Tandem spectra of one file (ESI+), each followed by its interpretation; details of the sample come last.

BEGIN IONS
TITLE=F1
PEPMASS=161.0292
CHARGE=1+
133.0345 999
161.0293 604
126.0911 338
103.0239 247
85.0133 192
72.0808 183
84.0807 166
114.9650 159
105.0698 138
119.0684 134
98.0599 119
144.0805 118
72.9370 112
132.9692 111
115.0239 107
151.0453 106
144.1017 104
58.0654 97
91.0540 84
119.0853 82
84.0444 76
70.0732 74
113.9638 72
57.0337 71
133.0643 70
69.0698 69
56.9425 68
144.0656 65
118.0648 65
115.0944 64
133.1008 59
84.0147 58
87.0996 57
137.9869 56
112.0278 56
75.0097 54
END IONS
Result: Precursor loses CO to 133.0345, CH2O2 to 115.0239. No confident formula. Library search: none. Eluted at 0.8 min.

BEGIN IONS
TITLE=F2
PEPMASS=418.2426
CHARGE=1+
86.0963 999 C5H12N+
132.1018 659 C6H14NO2+
72.0807 128 C4H10N+
70.0651 97 C4H8N+
84.0809 91 C5H10N+
113.0598 71 C6H9O2+
129.1022 44
69.0699 39
147.1131 37
87.0993 31
END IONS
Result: Ion formula probably C20H36NO8+. Eluted at 0.8 min.

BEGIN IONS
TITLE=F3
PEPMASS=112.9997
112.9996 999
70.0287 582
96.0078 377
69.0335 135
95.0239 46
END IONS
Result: No confident formula. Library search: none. Eluted at 0.8 min.

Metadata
Species: Mus musculus
Acquired on: Q Exactive
Preparation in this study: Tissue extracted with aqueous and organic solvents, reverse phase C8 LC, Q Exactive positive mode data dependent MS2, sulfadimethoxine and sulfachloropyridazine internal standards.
Distance from anus: 15 cm
Health: healthy
Setting: ileum
Treatment: uninfected control
Material: small intestine tissue
Time: 12 days post infection
Method: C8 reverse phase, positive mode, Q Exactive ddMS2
Title: Mice GIMap Small-Intestine Positive
